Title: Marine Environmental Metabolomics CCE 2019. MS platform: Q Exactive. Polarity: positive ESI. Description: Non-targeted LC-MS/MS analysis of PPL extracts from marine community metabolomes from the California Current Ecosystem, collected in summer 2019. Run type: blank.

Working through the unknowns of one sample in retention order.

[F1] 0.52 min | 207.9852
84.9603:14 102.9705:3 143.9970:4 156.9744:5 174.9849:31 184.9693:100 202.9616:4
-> Likely inorganic or metal-containing ion. Confidence 0.80.

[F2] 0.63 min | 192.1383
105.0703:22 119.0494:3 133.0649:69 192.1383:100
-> The ion is C12H18NO+. This scan alone may not settle the call. Confidence 0.98.
Possible structures for C12H18NO [M]+ (probability): trimethyl-[2-(4-methylphenyl)-2-oxoethyl]azanium, Cc1ccc(C(=O)C[N+](C)(C)C)cc1: 35% | something else: 65%
Peak assignments: m/z 192.1383 C12H18NO+ (precursor) | m/z 133.0649 C9H9O+ (C3H9N lost) | m/z 119.0494 C8H7O+ (C4H11N lost) | m/z 105.0703 C8H9+ (C4H9NO lost)

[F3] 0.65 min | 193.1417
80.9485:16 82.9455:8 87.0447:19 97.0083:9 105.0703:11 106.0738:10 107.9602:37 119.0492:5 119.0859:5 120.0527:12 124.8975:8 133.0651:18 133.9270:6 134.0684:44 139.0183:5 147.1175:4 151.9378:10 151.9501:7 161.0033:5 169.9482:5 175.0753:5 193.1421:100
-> The ion is C12H18NO+. The selected precursor is its M+1 isotope peak.

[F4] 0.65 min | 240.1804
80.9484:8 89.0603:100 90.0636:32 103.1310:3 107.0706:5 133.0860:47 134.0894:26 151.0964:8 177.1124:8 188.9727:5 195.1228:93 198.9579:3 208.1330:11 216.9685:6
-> C10H26NO5+; most likely C10H22O5 as [M+NH4]+. No structure assigned. Confidence 0.90.
Possible structures for C10H22O5 [M+NH4]+ (probability): 3,6,9,12-Tetraoxatetradecan-1-ol, CCOCCOCCOCCOCCO: 35% | 2-[2-[2-(1-ethoxyethoxy)ethoxy]ethoxy]ethanol, CCOC(C)OCCOCCOCCO: 3% | something else: 62%
Peak assignments: m/z 195.1228 C8H19O5+ (C2H7N lost) | m/z 177.1124 C8H17O4+ (C2H9NO lost) | m/z 151.0964 C6H15O4+ (C4H11NO lost) | m/z 107.0706 C4H11O3+ | m/z 89.0603 C4H9O2+

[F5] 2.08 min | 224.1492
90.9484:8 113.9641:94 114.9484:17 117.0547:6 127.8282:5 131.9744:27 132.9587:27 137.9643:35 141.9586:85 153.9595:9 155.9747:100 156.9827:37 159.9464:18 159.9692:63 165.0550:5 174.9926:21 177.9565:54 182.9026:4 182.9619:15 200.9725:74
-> Likely inorganic or metal-containing ion. Confidence 0.80.

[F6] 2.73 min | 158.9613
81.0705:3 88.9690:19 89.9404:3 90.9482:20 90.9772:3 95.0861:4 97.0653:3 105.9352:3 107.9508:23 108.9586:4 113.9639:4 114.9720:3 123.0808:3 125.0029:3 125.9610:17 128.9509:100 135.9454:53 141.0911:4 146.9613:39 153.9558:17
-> Likely inorganic or metal-containing ion. Confidence 0.80.

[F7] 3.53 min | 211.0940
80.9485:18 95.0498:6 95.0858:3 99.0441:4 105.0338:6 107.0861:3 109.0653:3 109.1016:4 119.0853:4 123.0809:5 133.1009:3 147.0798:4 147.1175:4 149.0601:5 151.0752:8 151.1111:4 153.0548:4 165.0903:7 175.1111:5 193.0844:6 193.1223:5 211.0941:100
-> Mass differences fit H2O to 193.0844. Low-mass fragments fit 153.0548 C8H9O3+, 109.1016 C8H13+, 99.0441 C5H7O2+, 95.0858 C7H11+.

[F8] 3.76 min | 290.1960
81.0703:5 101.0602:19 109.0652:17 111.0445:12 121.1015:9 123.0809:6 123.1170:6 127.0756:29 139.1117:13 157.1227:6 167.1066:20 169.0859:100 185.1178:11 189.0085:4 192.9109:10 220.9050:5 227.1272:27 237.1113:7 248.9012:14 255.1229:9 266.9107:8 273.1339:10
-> Ion formula probably C14H28NO5+. Some main peaks are unassigned, so the spectrum may be mixed.

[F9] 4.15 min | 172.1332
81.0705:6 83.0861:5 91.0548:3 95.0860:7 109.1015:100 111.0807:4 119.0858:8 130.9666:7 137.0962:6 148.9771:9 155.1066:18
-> C9H18NO2+; most likely C9H14O2 as [M+NH4]+. No structure assigned. Confidence 0.83.
Peak assignments: m/z 155.1066 C9H15O2+ (NH3 lost) | m/z 137.0962 C9H13O+ (H2O + NH3 lost) | m/z 119.0858 C9H11+ (2 H2O + NH3 lost) | m/z 109.1015 C8H13+ (CH5NO2 lost) | m/z 95.0860 C7H11+ (C2H7NO2 lost) | m/z 83.0861 C6H11+ (C3H7NO2 lost) | m/z 81.0705 C6H9+ (C3H9NO2 lost)

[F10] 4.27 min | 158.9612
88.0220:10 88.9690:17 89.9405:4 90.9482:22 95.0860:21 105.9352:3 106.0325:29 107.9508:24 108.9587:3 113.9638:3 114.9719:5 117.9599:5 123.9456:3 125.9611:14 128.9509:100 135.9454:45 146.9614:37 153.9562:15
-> Likely inorganic or metal-containing ion. Confidence 0.80.

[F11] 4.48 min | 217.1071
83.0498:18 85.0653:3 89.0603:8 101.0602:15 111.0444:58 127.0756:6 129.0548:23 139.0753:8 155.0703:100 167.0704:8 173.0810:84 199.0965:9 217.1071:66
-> Tentatively Lactone G (AA-DEG), O=C1CCCCC(=O)OCCOCCO1 (C10H16O5, [M+H]+). Confidence 0.62.
Possible structures for C10H16O5 [M+H]+ (probability): Lactone G (AA-DEG), O=C1CCCCC(=O)OCCOCCO1: 62% | something else: 38%
Peak assignments: m/z 217.1071 C10H17O5+ (precursor) | m/z 199.0965 C10H15O4+ (H2O lost) | m/z 173.0810 C8H13O4+ (C2H4O lost) | m/z 167.0704 C9H11O3+ (CH6O2 lost) | m/z 155.0703 C8H11O3+ (C2H6O2 lost) | m/z 139.0753 C8H11O2+ (C2H6O3 lost) | m/z 129.0548 C6H9O3+ (C4H8O2 lost) | m/z 127.0756 C7H11O2+ (C3H6O3 lost) | m/z 111.0444 C6H7O2+ | m/z 101.0602 C5H9O2+ | m/z 89.0603 C4H9O2+ | m/z 83.0498 C5H7O+

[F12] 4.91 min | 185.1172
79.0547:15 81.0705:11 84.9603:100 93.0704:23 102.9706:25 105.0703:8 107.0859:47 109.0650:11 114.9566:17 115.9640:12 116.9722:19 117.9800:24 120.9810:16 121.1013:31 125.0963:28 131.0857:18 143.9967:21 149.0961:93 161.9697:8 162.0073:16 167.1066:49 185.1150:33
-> C10H17O3+; most likely C10H16O3 as [M+H]+. No structure assigned. Confidence 0.87.
Possible structures for C10H16O3 [M+H]+ (probability): CC(=O)CCCCC1CCC(=O)O1 (in silico): 8% | 3-isopropenyl-6-oxoheptanoic acid, C=C(C)C(CCC(C)=O)CC(=O)O: 8% | something else: 84%
Peak assignments: m/z 167.1066 C10H15O2+ (H2O lost) | m/z 149.0961 C10H13O+ (2 H2O lost) | m/z 131.0857 C10H11+ (3 H2O lost) | m/z 125.0963 C8H13O+ (C2H4O2 lost) | m/z 121.1013 C9H13+ (CH2O2 + H2O lost) | m/z 109.0650 C7H9O+ (C3H8O2 lost) | m/z 107.0859 C8H11+ (C2H6O3 lost) | m/z 105.0703 C8H9+ (C2H8O3 lost) | m/z 93.0704 C7H9+ (C3H8O3 lost) | m/z 81.0705 C6H9+ | m/z 79.0547 C6H7+

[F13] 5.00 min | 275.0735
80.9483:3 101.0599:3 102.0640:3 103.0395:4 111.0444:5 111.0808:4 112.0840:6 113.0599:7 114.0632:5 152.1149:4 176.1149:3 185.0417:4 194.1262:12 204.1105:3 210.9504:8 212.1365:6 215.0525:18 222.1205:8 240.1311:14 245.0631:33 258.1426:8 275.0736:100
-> Mass differences fit CH2O to 245.0631, C2H4O2 to 215.0525. Low-mass fragments fit 113.0599 C6H9O2+, 111.0808 C7H11O+, 111.0444 C6H7O2+, 103.0395 C4H7O3+, 101.0599 C5H9O2+.

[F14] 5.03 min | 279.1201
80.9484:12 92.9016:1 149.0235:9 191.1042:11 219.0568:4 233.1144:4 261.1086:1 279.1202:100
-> The ion is C13H20NaO5+. Another ion of the same compound would help confirm this.

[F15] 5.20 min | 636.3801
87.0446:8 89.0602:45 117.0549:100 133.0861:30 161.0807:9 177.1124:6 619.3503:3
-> Likely COC(=O)COCCOCCOCCOCCOCCOCCOCCOCCOCCOCCOCCOCCO (C27H54O15, [M+NH4]+). Confidence 0.74.
Possible structures for C27H54O15 [M+NH4]+ (probability): COC(=O)COCCOCCOCCOCCOCCOCCOCCOCCOCCOCCOCCOCCO: 74% | O=C(O)CCOCCOCCOCCOCCOCCOCCOCCOCCOCCOCCOCCOCCO: 6% | something else: 20%
Peak assignments: m/z 177.1124 C8H17O4+ (*CCOCCOCCOCCO) | m/z 161.0807 C7H13O4+ | m/z 133.0861 C6H13O3+ (*CCOCCOCCO) | m/z 117.0549 C5H9O3+ | m/z 89.0602 C4H9O2+ (*CCOCCO) | m/z 87.0446 C4H7O2+

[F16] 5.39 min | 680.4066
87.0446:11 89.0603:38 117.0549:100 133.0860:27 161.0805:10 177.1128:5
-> Tentatively COC(=O)COCCOCCOCCOCCOCCOCCOCCOCCOCCOCCOCCOCCOCCO (C29H58O16, [M+NH4]+). Class: Carboxylic acids and derivatives. Confidence 0.69.
Possible structures for C29H58O16 [M+NH4]+ (probability): COC(=O)COCCOCCOCCOCCOCCOCCOCCOCCOCCOCCOCCOCCOCCO: 69% | O=C(O)CCOCCOCCOCCOCCOCCOCCOCCOCCOCCOCCOCCOCCOCCO: 3% | something else: 28%
Peak assignments: m/z 177.1128 C8H17O4+ | m/z 161.0805 C7H13O4+ | m/z 133.0860 C6H13O3+ | m/z 117.0549 C5H9O3+ | m/z 89.0603 C4H9O2+ | m/z 87.0446 C4H7O2+

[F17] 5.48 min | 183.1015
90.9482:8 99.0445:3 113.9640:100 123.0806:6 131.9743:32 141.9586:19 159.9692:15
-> Likely inorganic or metal-containing ion. Confidence 0.80.

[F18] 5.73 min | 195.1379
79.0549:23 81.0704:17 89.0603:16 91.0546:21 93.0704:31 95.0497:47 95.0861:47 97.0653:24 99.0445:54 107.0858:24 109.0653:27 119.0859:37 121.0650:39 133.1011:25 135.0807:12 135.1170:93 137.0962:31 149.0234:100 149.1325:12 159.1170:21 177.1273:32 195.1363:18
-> The ion is C12H19O2+. Confidence 1.00.
Peak assignments: m/z 195.1363 C12H19O2+ (precursor) | m/z 177.1273 C12H17O+ (H2O lost) | m/z 159.1170 C12H15+ (2 H2O lost) | m/z 149.1325 C11H17+ (CH2O2 lost) | m/z 137.0962 C9H13O+ (C3H6O lost) | m/z 135.1170 C10H15+ (C2H4O2 lost) | m/z 135.0807 C9H11O+ (C3H8O lost) | m/z 133.1011 C10H13+ (C2H6O2 lost) | m/z 121.0650 C8H9O+ (C4H10O lost) | m/z 119.0859 C9H11+ (C3H8O2 lost) | m/z 109.0653 C7H9O+ (C5H10O lost) | m/z 107.0858 C8H11+ (C4H8O2 lost) | m/z 99.0445 C5H7O2+ (C7H12 lost) | m/z 97.0653 C6H9O+ (C6H10O lost) | m/z 95.0861 C7H11+ | m/z 95.0497 C6H7O+ | m/z 93.0704 C7H9+ | m/z 91.0546 C7H7+ | m/z 81.0704 C6H9+ | m/z 79.0549 C6H7+

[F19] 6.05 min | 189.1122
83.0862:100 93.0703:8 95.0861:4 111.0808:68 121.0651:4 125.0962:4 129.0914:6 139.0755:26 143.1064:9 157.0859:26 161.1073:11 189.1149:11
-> Tentatively Suberic acid monomethyl ester, COC(=O)CCCCCCC(=O)O (C9H16O4, [M+H]+). Confidence 0.58.
Possible structures for C9H16O4 [M+H]+ (probability): Suberic acid monomethyl ester, COC(=O)CCCCCCC(=O)O: 58% | Azelaic acid, O=C(O)CCCCCCCC(=O)O: 10% | something else: 32%
Peak assignments: m/z 189.1149 C9H17O4+ (precursor) | m/z 157.0859 C8H13O3+ (CH4O lost) | m/z 143.1064 C8H15O2+ (CH2O2 lost) | m/z 139.0755 C8H11O2+ (CH6O2 lost) | m/z 129.0914 C7H13O2+ (C2H4O2 lost) | m/z 125.0962 C8H13O+ (CH2O2 + H2O lost) | m/z 111.0808 C7H11O+ (C2H6O3 lost) | m/z 93.0703 C7H9+ (C2H8O4 lost) | m/z 83.0862 C6H11+

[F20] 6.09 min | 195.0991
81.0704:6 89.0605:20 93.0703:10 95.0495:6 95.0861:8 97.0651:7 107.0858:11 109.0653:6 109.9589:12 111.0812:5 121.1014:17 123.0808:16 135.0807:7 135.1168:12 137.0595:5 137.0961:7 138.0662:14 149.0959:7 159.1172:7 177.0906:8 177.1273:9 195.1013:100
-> C9H16NaO3+; most likely C9H16O3 as [M+Na]+. No structure assigned. Another ion of the same compound would help confirm this. Confidence 0.89.
Peak assignments: m/z 195.1013 C9H16NaO3+ (precursor) | m/z 137.0961 C9H13O+ (H3NaO2 lost) | m/z 135.0807 C9H11O+ (H5NaO2 lost) | m/z 123.0808 C8H11O+ (CH5NaO2 lost) | m/z 121.1014 C9H13+ (H3NaO3 lost) | m/z 111.0812 C7H11O+ (C2H5NaO2 lost) | m/z 109.0653 C7H9O+ (C2H7NaO2 lost) | m/z 107.0858 C8H11+ (CH5NaO3 lost) | m/z 97.0651 C6H9O+ (C3H7NaO2 lost) | m/z 95.0861 C7H11+ | m/z 95.0495 C6H7O+ | m/z 93.0703 C7H9+ | m/z 89.0605 C4H9O2+ | m/z 81.0704 C6H9+

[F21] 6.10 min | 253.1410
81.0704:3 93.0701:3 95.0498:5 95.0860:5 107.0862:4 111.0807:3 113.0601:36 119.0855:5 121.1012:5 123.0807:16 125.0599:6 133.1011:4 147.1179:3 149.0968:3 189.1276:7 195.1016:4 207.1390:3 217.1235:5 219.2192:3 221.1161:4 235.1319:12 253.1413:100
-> Ion formula probably C12H22NaO4+. The call may need more than this one scan. Confidence 0.74.
Peak assignments: m/z 253.1413 C12H22NaO4+ (precursor) | m/z 235.1319 C12H20NaO3+ (H2O lost) | m/z 221.1161 C11H18NaO3+ (CH4O lost) | m/z 149.0968 C10H13O+ | m/z 147.1179 C11H15+ | m/z 133.1011 C10H13+ | m/z 125.0599 C7H9O2+ | m/z 123.0807 C8H11O+ | m/z 121.1012 C9H13+ | m/z 119.0855 C9H11+ | m/z 113.0601 C6H9O2+ | m/z 111.0807 C7H11O+ | m/z 107.0862 C8H11+ | m/z 95.0860 C7H11+ | m/z 95.0498 C6H7O+ | m/z 93.0701 C7H9+ | m/z 81.0704 C6H9+

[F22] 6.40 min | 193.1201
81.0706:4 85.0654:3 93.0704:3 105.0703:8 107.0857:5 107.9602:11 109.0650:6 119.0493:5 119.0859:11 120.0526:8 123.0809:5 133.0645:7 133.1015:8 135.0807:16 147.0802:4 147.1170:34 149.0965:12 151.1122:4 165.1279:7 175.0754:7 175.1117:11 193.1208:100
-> The ion is C10H18NaO2+. Another ion of the same compound would help confirm this.
